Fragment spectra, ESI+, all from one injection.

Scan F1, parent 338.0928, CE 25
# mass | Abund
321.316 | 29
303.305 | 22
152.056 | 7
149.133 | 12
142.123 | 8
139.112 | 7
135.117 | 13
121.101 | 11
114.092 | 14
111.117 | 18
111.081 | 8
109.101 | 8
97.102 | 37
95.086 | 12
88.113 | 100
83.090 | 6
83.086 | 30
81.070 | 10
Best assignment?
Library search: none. No confident formula. Fragments with one fitting formula: 135.117 C10H15+, 121.101 C9H13+, 114.092 C6H12NO+, 111.117 C8H15+, 111.081 C7H11O+, 109.101 C8H13+, 97.102 C7H13+, 95.086 C7H11+, 88.113 C5H14N+, 83.086 C6H11+, 81.070 C6H9+. The spectrum may be mixed. Observed at 873 s.

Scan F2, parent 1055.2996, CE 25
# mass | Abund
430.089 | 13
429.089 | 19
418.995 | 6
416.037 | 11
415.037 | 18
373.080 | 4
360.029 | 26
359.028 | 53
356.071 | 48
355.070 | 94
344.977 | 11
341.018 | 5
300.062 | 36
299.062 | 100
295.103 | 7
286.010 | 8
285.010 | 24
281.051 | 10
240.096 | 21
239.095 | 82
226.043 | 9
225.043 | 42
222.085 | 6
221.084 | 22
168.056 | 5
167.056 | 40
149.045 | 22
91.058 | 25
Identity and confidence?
Likely siloxane background ion. Confidence 0.95. Observed at 874 s.

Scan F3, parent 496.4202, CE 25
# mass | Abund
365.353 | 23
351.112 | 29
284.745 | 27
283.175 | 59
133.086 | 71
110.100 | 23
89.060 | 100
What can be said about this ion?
Ion C26H58NO7+, likely [M+NH4]+ of C26H54O7; structure open. Confidence 0.87. Observed at 875 s.
Structure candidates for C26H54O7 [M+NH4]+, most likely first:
  3,6,9,12,15,18-Hexaoxadotriacontan-1-ol, CCCCCCCCCCCCCCOCCOCCOCCOCCOCCOCCO: 0.30
  CCCCCCCCCCCCC(C)OCCOCCOCCOCCOCCOCCO (in silico): 0.07
  something else: 0.63

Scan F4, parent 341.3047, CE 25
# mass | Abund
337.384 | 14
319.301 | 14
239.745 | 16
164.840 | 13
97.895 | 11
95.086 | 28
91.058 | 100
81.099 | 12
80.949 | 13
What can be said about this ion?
The ion is C21H41O3+. A better scan would help confirm this. Much of the strong signal is not assigned to this ion. Observed at 875 s.

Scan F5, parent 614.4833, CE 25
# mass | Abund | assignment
580.252 | 25 | 
580.174 | 44 | 
571.741 | 18 | 
349.053 | 22 | 
276.185 | 17 | 
246.162 | 23 | C16H22O2+•
177.113 | 24 | C8H17O4+
133.086 | 79 | C6H13O3+
89.060 | 100 | C4H9O2+
Identity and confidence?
Ion C31H68NO10+, likely [M+NH4]+ of C31H64O10; structure open. Confidence 0.72. Observed at 875 s.
Structure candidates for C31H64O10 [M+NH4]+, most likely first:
  CCCCCCCCCCCCCOCCOCCOCCOCCOCCOCCOCCOCCOCCO: 0.22
  something else: 0.78

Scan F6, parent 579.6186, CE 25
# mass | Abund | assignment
579.619 | 100 | C38H79N2O+ precursor
553.631 | 2 | 
534.598 | 16 | C37H76N+ (loss of CH3NO)
477.000 | 2 | 
296.331 | 4 | 
144.976 | 2 | 
107.010 | 2 | 
95.086 | 2 | C7H11+
Identity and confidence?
Tentative composition C38H79N2O+. Confidence 0.76. Observed at 875 s.

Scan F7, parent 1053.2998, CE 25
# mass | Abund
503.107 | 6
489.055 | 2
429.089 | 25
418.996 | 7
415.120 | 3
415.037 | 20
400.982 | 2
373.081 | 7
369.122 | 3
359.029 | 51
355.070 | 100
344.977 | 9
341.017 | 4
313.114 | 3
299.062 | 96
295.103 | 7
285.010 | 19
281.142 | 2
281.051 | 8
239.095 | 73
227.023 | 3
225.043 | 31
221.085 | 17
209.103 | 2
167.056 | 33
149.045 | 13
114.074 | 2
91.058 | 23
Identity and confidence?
Likely siloxane background ion. Confidence 0.95. Observed at 876 s.

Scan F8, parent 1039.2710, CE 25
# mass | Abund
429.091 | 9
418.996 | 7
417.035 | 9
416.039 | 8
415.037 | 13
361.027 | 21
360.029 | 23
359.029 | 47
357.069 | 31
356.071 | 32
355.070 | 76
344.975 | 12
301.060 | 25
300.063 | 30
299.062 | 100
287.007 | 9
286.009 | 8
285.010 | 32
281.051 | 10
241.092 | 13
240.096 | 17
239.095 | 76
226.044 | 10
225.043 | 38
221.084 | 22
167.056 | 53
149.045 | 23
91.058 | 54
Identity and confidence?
Likely siloxane background ion. Confidence 0.95. Observed at 877 s.

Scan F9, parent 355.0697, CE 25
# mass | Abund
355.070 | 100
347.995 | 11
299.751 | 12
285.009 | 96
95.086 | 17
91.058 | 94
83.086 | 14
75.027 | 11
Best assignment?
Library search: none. No confident formula. Fragments with one fitting formula: 95.086 C7H11+, 83.086 C6H11+. Observed at 878 s.

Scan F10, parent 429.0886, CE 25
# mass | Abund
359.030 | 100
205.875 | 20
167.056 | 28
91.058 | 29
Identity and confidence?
Likely siloxane background ion. A better scan would help confirm this. Confidence 0.93. Observed at 878 s.

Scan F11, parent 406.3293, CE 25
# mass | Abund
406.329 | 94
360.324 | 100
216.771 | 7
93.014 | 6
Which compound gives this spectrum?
Tentative composition C23H45NNaO3+. Observed at 880 s.

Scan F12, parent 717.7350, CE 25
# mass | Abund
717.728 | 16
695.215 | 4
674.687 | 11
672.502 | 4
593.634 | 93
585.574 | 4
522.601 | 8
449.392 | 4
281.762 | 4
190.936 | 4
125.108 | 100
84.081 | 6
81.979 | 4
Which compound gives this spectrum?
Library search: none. No confident formula. Fragments with one fitting formula: 125.108 C7H13N2+, 84.081 C5H10N+. Observed at 883 s.

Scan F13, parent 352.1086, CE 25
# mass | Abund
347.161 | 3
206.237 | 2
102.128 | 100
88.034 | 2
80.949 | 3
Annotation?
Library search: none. Formula candidates: C9H22NO13+ (61% of fragment height). Fragments with one fitting formula: 102.128 C6H16N+. Observed at 885 s.

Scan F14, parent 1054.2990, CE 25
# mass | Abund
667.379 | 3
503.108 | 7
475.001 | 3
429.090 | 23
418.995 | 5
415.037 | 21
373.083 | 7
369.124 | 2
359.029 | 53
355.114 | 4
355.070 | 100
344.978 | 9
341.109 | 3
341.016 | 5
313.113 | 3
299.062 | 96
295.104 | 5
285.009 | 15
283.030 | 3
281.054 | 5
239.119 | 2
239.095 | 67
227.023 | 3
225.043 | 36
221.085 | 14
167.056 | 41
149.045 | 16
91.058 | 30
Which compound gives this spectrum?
Likely siloxane background ion. Confidence 0.95. Observed at 888 s.

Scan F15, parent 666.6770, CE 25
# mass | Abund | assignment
666.676 | 6 | C43H88NO3+ precursor
648.667 | 100 | C43H86NO2+ (loss of H2O)
630.650 | 6 | 
551.503 | 9 | 
436.915 | 4 | 
411.036 | 5 | 
382.404 | 14 | 
368.390 | 6 | C24H50NO+
298.311 | 8 | C19H40NO+
284.296 | 19 | C18H38NO+
266.284 | 7 | 
258.806 | 4 | 
207.823 | 4 | 
168.954 | 4 | 
95.086 | 6 | C7H11+
Identity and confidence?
Tentatively the lipid Cer 43:0;O2 (C43H87NO3, [M+H]+). Confidence 0.51. Observed at 889 s.

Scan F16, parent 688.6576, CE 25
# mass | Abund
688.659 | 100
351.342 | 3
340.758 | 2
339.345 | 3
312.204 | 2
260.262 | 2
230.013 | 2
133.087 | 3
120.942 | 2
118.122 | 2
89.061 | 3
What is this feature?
The ion is C43H87NNaO3+. This ion alone may not settle the call. Observed at 889 s.

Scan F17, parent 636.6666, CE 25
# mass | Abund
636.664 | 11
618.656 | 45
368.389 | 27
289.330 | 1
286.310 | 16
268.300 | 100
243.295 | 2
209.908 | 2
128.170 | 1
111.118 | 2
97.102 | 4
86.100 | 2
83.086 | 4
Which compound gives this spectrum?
The ion is C42H86NO2+. Observed at 890 s.

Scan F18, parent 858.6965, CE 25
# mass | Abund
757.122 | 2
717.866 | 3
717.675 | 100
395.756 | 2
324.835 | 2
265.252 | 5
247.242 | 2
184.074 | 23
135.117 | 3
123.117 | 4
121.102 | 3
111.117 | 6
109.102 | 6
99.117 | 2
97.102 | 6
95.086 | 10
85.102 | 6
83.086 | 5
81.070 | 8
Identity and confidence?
The ion is C49H97NO8P+. Observed at 892 s.

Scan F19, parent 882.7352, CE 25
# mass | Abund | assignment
719.677 | 4 | 
395.909 | 3 | 
298.323 | 3 | 
237.110 | 3 | 
211.096 | 3 | 
197.081 | 100 | C10H13O4+ (piece *Cc1c(C)c(O)c(OC)c(OC)c1O)
164.008 | 7 | 
163.150 | 3 | 
149.133 | 4 | C11H17+
135.116 | 3 | 
133.865 | 3 | 
123.118 | 4 | C9H15+ (piece *C=C(C)CCC=C(C)C)
121.101 | 6 | C9H13+
115.098 | 3 | 
109.102 | 7 | C8H13+
107.086 | 6 | C8H11+
95.086 | 11 | C7H11+
93.071 | 4 | 
81.071 | 10 | C6H9+
79.055 | 3 | 
What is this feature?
[M+NH4]+ of C59H92O4, probably Ubiquinol, COc1c(O)c(C)c(CC=C(C)CCC=C(C)CCC=C(C)CCC=C(C)CCC=C(C)CCC=C(C)CCC=C(C)CCC=C(C)CCC=C(C)CCC=C(C)C)c(O)c1OC. Class: Prenol lipids. Confidence 0.73. Observed at 894 s.
Structure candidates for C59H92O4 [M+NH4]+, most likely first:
  Ubiquinol, COc1c(O)c(C)c(CC=C(C)CCC=C(C)CCC=C(C)CCC=C(C)CCC=C(C)CCC=C(C)CCC=C(C)CCC=C(C)CCC=C(C)CCC=C(C)C)c(O)c1OC: 0.73
  something else: 0.27

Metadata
MS platform: Thermo Q Exactive Orbitrap
Sample metadata: method: positive ion mode; run type: pooled QC; material: Renal cancer cells (RCC4); sample source: Renal cancer cells (RCC4) Factor Value[Ion
Project: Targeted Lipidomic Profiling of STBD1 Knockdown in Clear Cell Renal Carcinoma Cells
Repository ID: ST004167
